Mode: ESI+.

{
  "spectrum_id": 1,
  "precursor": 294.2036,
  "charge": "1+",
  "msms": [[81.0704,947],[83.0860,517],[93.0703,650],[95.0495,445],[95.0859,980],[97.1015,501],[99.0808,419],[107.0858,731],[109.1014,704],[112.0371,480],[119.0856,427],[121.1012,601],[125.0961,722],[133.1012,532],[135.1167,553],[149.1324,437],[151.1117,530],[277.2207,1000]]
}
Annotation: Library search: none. Formula: undetermined. By mass alone: 109.1014 C8H13+, 99.0808 C6H11O+, 97.1015 C7H13+, 95.0859 C7H11+, 93.0703 C7H9+, 83.0860 C6H11+, 81.0704 C6H9+. Elutes at 5.2 min.

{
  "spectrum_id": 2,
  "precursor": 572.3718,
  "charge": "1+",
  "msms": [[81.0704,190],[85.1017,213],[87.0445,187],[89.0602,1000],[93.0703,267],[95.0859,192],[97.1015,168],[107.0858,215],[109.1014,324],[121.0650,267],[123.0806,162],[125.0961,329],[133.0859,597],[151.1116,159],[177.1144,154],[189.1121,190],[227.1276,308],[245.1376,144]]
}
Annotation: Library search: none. Ranked ion formulas (unconfirmed): C30H55NO7P+, score 0.62. The first would be C30H54NO7P as [M+H]+. Under C30H55NO7P+: assigned ions: 227.1276 C12H19O4+, 189.1121 C9H17O4+, 151.1116 C10H15O+, 121.0650 C8H9O+, 109.1014 C8H13+, 107.0858 C8H11+, 97.1015 C7H13+, 95.0859 C7H11+, 93.0703 C7H9+, 87.0445 C4H7O2+, 85.1017 C6H13+, 81.0704 C6H9+. Elutes at 5.2 min.

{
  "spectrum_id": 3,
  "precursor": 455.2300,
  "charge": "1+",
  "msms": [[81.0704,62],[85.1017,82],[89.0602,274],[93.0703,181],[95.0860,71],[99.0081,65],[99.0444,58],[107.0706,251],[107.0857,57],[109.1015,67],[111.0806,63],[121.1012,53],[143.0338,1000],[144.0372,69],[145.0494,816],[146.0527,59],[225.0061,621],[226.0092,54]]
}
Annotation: Likely formula C20H38O9S ([M+H]+, ion C20H39O9S+). Likely class: Fatty Acyls. Elutes at 5.3 min.
Annotated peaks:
225.0061: C6H9O7S+
145.0494: C6H9O4+
143.0338: C6H7O4+
121.1012: C9H13+
111.0806: C7H11O+
109.1015: C8H13+
107.0857: C8H11+
107.0706: C4H11O3+
99.0444: C5H7O2+
99.0081: C4H3O3+
95.0860: C7H11+
93.0703: C7H9+
89.0602: C4H9O2+
85.1017: C6H13+
81.0704: C6H9+
Chance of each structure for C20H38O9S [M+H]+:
4-[2-(2-dodecoxyethoxy)ethoxy]-4-oxo-3-sulfobutanoic acid, CCCCCCCCCCCCOCCOCCOC(=O)C(CC(=O)O)S(=O)(=O)O (8%)
4-[2-(2-dodecoxyethoxy)ethoxy]-4-oxo-2-sulfobutanoic acid, CCCCCCCCCCCCOCCOCCOC(=O)CC(C(=O)O)S(=O)(=O)O (4%)
something else (88%)

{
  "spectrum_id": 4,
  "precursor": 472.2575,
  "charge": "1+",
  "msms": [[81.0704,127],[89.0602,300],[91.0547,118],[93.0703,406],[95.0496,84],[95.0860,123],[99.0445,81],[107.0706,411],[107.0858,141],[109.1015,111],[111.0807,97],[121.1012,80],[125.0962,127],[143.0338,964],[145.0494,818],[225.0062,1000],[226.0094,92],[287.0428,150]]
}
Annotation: Ion formula probably C20H42NO9S+. Elutes at 5.3 min.
Annotated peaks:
287.0428: C8H15O9S+ loss of C12H27N
225.0062: C6H9O7S+
145.0494: C6H9O4+
143.0338: C6H7O4+
121.1012: C9H13+
111.0807: C7H11O+
109.1015: C8H13+
107.0858: C8H11+
107.0706: C4H11O3+
99.0445: C5H7O2+
95.0860: C7H11+
95.0496: C6H7O+
93.0703: C7H9+
91.0547: C7H7+
89.0602: C4H9O2+
81.0704: C6H9+
Chance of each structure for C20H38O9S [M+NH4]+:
4-[2-(2-dodecoxyethoxy)ethoxy]-4-oxo-3-sulfobutanoic acid, CCCCCCCCCCCCOCCOCCOC(=O)C(CC(=O)O)S(=O)(=O)O (21%)
4-[2-(2-dodecoxyethoxy)ethoxy]-4-oxo-2-sulfobutanoic acid, CCCCCCCCCCCCOCCOCCOC(=O)CC(C(=O)O)S(=O)(=O)O (18%)
something else (61%)

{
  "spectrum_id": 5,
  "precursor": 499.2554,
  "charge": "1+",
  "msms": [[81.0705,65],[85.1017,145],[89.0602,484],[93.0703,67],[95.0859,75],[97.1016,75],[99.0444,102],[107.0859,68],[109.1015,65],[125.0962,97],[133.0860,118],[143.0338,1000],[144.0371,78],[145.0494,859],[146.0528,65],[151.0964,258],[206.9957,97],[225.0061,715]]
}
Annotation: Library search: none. Formula: undetermined. By mass alone: 133.0860 C6H13O3+, 109.1015 C8H13+, 107.0859 C8H11+, 99.0444 C5H7O2+, 97.1016 C7H13+, 95.0859 C7H11+, 93.0703 C7H9+, 89.0602 C4H9O2+, 85.1017 C6H13+, 81.0705 C6H9+. Commonly read as 89.0602 (polyethylene glycol unit), though other structures fit. Elutes at 5.4 min.

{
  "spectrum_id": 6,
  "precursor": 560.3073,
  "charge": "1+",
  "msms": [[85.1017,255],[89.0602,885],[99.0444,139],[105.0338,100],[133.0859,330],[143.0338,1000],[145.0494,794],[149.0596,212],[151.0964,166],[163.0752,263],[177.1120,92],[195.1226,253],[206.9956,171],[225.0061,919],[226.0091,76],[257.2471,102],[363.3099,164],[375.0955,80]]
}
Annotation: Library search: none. Formula: undetermined. By mass alone: 133.0859 C6H13O3+, 99.0444 C5H7O2+, 89.0602 C4H9O2+, 85.1017 C6H13+. Commonly read as 133.0859 (polyethylene glycol unit), 89.0602 (polyethylene glycol unit), though other structures fit. Elutes at 5.4 min.

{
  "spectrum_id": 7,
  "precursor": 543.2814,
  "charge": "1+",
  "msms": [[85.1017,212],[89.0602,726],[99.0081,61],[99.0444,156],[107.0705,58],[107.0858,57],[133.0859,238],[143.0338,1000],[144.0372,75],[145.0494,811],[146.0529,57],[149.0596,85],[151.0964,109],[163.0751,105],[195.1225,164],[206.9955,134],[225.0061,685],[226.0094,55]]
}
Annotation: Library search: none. Formula: undetermined. By mass alone: 133.0859 C6H13O3+, 107.0858 C8H11+, 107.0705 C4H11O3+, 99.0444 C5H7O2+, 99.0081 C4H3O3+, 89.0602 C4H9O2+, 85.1017 C6H13+. Commonly read as 133.0859 (polyethylene glycol unit), 89.0602 (polyethylene glycol unit), though other structures fit. Elutes at 5.4 min.

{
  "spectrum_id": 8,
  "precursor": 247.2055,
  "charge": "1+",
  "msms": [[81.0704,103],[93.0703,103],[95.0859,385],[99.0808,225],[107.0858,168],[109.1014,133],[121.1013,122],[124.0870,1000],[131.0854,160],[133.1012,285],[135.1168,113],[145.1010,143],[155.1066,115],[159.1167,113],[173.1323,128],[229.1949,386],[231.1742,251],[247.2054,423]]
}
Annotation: Ion formula C17H27O+; adduct and structure open. Elutes at 5.4 min.
Annotated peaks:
247.2054: precursor
231.1742: C16H23O+ loss of CH4
229.1949: C17H25+ loss of H2O
173.1323: C13H17+ loss of C4H10O
159.1167: C12H15+ loss of C5H12O
145.1010: C11H13+ loss of C6H14O
135.1168: C10H15+ loss of C7H12O
133.1012: C10H13+ loss of C7H14O
131.0854: C10H11+ loss of C7H16O
121.1013: C9H13+ loss of C8H14O
109.1014: C8H13+ loss of C9H14O
107.0858: C8H11+ loss of C9H16O
99.0808: C6H11O+ loss of C11H16
95.0859: C7H11+ loss of C10H16O
93.0703: C7H9+ loss of C10H18O
81.0704: C6H9+ loss of C11H18O

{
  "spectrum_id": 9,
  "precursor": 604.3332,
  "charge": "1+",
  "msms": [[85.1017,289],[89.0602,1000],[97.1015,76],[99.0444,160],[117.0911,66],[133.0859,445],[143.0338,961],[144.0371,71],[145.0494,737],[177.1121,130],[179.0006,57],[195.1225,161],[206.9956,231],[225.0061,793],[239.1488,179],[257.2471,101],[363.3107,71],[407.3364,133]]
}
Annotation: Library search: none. Formula: undetermined. By mass alone: 133.0859 C6H13O3+, 117.0911 C6H13O2+, 99.0444 C5H7O2+, 97.1015 C7H13+, 89.0602 C4H9O2+, 85.1017 C6H13+. Commonly read as 133.0859 (polyethylene glycol unit), 89.0602 (polyethylene glycol unit), though other structures fit. Elutes at 5.4 min.

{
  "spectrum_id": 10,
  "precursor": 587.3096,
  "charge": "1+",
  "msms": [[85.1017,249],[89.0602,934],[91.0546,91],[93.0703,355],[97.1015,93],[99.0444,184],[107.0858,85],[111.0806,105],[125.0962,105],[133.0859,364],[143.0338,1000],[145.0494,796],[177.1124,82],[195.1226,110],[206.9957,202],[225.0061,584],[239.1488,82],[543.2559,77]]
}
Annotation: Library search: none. Formula: undetermined. By mass alone: 133.0859 C6H13O3+, 111.0806 C7H11O+, 107.0858 C8H11+, 99.0444 C5H7O2+, 97.1015 C7H13+, 93.0703 C7H9+, 91.0546 C7H7+, 89.0602 C4H9O2+, 85.1017 C6H13+. Commonly read as 133.0859 (polyethylene glycol unit), 89.0602 (polyethylene glycol unit), though other structures fit. Elutes at 5.4 min.

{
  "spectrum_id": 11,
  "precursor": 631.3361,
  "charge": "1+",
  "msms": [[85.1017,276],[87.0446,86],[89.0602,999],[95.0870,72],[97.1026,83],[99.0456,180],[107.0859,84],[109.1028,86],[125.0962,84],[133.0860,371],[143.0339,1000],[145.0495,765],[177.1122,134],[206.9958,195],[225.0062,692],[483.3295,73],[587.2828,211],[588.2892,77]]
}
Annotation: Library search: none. Formula: undetermined. By mass alone: 133.0860 C6H13O3+, 107.0859 C8H11+, 89.0602 C4H9O2+, 87.0446 C4H7O2+, 85.1017 C6H13+. Commonly read as 133.0860 (polyethylene glycol unit), 89.0602 (polyethylene glycol unit), though other structures fit. Elutes at 5.4 min.

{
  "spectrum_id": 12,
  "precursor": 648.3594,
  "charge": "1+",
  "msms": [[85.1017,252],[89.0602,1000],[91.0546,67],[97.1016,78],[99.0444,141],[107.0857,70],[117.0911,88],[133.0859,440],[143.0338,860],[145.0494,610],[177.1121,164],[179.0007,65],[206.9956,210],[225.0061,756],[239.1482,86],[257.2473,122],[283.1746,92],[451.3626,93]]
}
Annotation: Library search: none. Formula: undetermined. By mass alone: 133.0859 C6H13O3+, 117.0911 C6H13O2+, 107.0857 C8H11+, 99.0444 C5H7O2+, 97.1016 C7H13+, 91.0546 C7H7+, 89.0602 C4H9O2+, 85.1017 C6H13+. Commonly read as 133.0859 (polyethylene glycol unit), 89.0602 (polyethylene glycol unit), though other structures fit. Elutes at 5.4 min.

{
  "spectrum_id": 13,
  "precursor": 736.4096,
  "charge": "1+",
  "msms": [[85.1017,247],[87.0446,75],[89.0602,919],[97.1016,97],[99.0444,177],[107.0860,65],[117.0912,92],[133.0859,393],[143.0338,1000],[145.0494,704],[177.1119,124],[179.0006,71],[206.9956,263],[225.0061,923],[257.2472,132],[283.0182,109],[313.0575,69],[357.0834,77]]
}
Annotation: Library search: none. Formula: undetermined. By mass alone: 133.0859 C6H13O3+, 117.0912 C6H13O2+, 107.0860 C8H11+, 99.0444 C5H7O2+, 97.1016 C7H13+, 89.0602 C4H9O2+, 87.0446 C4H7O2+, 85.1017 C6H13+. Commonly read as 133.0859 (polyethylene glycol unit), 89.0602 (polyethylene glycol unit), though other structures fit. Elutes at 5.4 min.

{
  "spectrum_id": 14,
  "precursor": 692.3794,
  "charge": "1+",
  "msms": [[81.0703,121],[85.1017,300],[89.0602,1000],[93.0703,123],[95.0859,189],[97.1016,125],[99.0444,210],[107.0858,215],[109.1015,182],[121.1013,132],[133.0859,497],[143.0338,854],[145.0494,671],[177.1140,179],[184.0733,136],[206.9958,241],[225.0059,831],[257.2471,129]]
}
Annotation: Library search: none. Ranked ion formulas (unconfirmed): C40H54NO9+, score 0.40. By mass alone: 133.0859 C6H13O3+, 121.1013 C9H13+, 109.1015 C8H13+, 107.0858 C8H11+, 99.0444 C5H7O2+, 97.1016 C7H13+, 95.0859 C7H11+, 93.0703 C7H9+, 89.0602 C4H9O2+, 85.1017 C6H13+, 81.0703 C6H9+. Commonly read as 133.0859 (polyethylene glycol unit), 89.0602 (polyethylene glycol unit), though other structures fit. Elutes at 5.4 min.

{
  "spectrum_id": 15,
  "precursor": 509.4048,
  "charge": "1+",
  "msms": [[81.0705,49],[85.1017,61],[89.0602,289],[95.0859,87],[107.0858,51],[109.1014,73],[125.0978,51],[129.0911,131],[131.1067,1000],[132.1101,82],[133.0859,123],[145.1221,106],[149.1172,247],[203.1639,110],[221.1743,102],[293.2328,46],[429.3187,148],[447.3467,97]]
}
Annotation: Likely formula C27H56O8 ([M+H]+, ion C27H57O8+). Likely class: Organooxygen compounds. Elutes at 5.5 min.
Annotated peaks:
293.2328: C15H33O5+
221.1743: C11H25O4+
203.1639: C11H23O3+
149.1172: C7H17O3+
145.1221: C8H17O2+
131.1067: C7H15O2+
129.0911: C7H13O2+
109.1014: C8H13+
107.0858: C8H11+
95.0859: C7H11+
85.1017: C6H13+
81.0705: C6H9+
Chance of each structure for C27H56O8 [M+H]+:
OCCCCOCCCCOCCCCOCCCCOCCCCOCCCCOCCCO (in silico) (15%)
something else (85%)

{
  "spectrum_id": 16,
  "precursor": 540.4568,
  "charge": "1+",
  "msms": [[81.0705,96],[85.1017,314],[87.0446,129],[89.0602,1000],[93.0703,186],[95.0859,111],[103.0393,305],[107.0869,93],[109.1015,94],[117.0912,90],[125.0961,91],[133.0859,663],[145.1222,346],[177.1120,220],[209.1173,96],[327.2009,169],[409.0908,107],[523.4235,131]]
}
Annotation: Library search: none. Formula: undetermined. By mass alone: 145.1222 C8H17O2+, 133.0859 C6H13O3+, 117.0912 C6H13O2+, 109.1015 C8H13+, 103.0393 C4H7O3+, 95.0859 C7H11+, 93.0703 C7H9+, 89.0602 C4H9O2+, 87.0446 C4H7O2+, 85.1017 C6H13+, 81.0705 C6H9+. Commonly read as 133.0859 (polyethylene glycol unit), 89.0602 (polyethylene glycol unit), though other structures fit. Elutes at 5.6 min.

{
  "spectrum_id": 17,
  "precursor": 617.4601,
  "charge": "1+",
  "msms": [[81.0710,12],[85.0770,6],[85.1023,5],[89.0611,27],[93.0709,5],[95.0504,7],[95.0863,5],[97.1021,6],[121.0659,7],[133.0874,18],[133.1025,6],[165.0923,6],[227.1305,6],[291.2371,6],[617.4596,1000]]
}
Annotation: Ion formula C32H66NaO9+; adduct and structure open. Another ion of the same compound would help confirm this. Elutes at 5.8 min.

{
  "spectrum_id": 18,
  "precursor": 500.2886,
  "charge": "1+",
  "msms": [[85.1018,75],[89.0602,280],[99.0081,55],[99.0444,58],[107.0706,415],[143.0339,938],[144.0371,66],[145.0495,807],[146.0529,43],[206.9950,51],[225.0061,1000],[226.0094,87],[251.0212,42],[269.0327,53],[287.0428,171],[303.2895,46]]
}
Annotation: Likely formula C22H42O9S ([M+NH4]+, ion C22H46NO9S+). Likely class: Fatty Acyls. Elutes at 5.8 min.
Annotated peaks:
303.2895: C18H39O3+ loss of C4H7NO6S
287.0428: C8H15O9S+
269.0327: C8H13O8S+
225.0061: C6H9O7S+
206.9950: C6H7O6S+
145.0495: C6H9O4+
143.0339: C6H7O4+
107.0706: C4H11O3+
99.0444: C5H7O2+
99.0081: C4H3O3+
89.0602: C4H9O2+
85.1018: C6H13+
Chance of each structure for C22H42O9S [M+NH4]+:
CCCCCCCCCCCCCCOCCOCCOC(=O)CC(C(=O)O)S(=O)(=O)O (21%)
CCCCCCCCCCCCCCOCCOCCOC(=O)C(CC(=O)O)S(=O)(=O)O (14%)
something else (65%)

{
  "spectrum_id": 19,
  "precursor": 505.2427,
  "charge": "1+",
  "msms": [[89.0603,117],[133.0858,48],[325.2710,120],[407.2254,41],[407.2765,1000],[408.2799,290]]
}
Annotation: Ion formula probably C22H42NaO9S+. Another ion of the same compound would help confirm this. Elutes at 5.8 min.
Annotated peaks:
407.2765: C22H40NaO5+ loss of H2O4S
407.2254: C17H36NaO9+ loss of C5H6S
325.2710: C18H38NaO3+ loss of C4H4O6S
133.0858: C6H13O3+
89.0603: C4H9O2+

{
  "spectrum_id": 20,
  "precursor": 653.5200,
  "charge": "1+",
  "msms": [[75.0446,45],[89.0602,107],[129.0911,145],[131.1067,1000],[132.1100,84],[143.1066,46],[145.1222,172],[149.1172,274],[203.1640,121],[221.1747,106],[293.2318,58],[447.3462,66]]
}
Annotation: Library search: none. Ranked ion formulas (unconfirmed): C35H73O10+, score 0.32. By mass alone: 149.1172 C7H17O3+, 145.1222 C8H17O2+, 131.1067 C7H15O2+, 129.0911 C7H13O2+, 89.0602 C4H9O2+. Elutes at 5.9 min.

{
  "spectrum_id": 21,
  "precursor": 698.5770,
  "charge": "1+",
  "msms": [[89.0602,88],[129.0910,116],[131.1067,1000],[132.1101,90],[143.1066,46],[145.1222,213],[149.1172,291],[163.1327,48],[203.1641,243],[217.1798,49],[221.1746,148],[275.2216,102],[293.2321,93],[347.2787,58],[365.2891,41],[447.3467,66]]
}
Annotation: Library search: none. Formula: undetermined. By mass alone: 149.1172 C7H17O3+, 145.1222 C8H17O2+, 131.1067 C7H15O2+, 129.0910 C7H13O2+, 89.0602 C4H9O2+. Elutes at 5.9 min.

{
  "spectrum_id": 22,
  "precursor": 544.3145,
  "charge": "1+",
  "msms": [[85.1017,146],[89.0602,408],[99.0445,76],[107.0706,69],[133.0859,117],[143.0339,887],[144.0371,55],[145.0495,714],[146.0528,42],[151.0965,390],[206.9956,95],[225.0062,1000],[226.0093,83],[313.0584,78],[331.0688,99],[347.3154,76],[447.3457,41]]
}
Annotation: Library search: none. Formula: undetermined. By mass alone: 133.0859 C6H13O3+, 107.0706 C4H11O3+, 99.0445 C5H7O2+, 89.0602 C4H9O2+, 85.1017 C6H13+. Commonly read as 89.0602 (polyethylene glycol unit), though other structures fit. Elutes at 5.9 min.

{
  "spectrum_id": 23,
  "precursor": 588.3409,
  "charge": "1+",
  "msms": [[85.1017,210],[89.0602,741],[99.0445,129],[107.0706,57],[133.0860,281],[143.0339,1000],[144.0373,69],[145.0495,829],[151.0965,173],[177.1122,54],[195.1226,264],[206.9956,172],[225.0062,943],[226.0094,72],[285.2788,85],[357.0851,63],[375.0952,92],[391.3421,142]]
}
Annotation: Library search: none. Ranked ion formulas (unconfirmed): C26H54NO11S+, score 0.13. By mass alone: 133.0860 C6H13O3+, 107.0706 C4H11O3+, 99.0445 C5H7O2+, 89.0602 C4H9O2+, 85.1017 C6H13+. Commonly read as 133.0860 (polyethylene glycol unit), 89.0602 (polyethylene glycol unit), though other structures fit. Elutes at 5.9 min.

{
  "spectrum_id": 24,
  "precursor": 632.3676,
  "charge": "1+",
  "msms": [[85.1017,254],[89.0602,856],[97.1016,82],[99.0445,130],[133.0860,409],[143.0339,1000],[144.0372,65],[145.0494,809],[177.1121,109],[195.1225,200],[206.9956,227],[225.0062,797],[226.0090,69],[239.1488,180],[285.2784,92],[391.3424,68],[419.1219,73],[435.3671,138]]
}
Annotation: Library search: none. Formula: undetermined. By mass alone: 133.0860 C6H13O3+, 99.0445 C5H7O2+, 97.1016 C7H13+, 89.0602 C4H9O2+, 85.1017 C6H13+. Commonly read as 133.0860 (polyethylene glycol unit), 89.0602 (polyethylene glycol unit), though other structures fit. Elutes at 5.9 min.

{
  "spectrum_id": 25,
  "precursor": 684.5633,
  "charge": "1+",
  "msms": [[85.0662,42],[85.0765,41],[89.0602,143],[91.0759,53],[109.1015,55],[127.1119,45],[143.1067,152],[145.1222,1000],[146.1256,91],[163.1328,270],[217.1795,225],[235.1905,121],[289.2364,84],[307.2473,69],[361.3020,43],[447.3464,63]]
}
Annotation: Ion formula probably C36H78NO10+. Elutes at 6.0 min.
Annotated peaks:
307.2473: C16H35O5+
289.2364: C16H33O4+
235.1905: C12H27O4+
217.1795: C12H25O3+
163.1328: C8H19O3+
145.1222: C8H17O2+
143.1067: C8H15O2+
127.1119: C8H15O+
109.1015: C8H13+
91.0759: C4H11O2+
Chance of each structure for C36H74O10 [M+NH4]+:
OCCCCOCCCCOCCCCOCCCCOCCCCOCCCCOCCCCOCCCCOCCCCO (22%)
something else (78%)

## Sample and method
Listed for the study as a whole: Homo sapiens, environmental samples
MS platform: Orbitrap (Q-Exactive)
Preparation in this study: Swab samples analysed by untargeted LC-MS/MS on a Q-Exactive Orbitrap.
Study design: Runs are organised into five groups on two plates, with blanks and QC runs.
Material: swab
Repository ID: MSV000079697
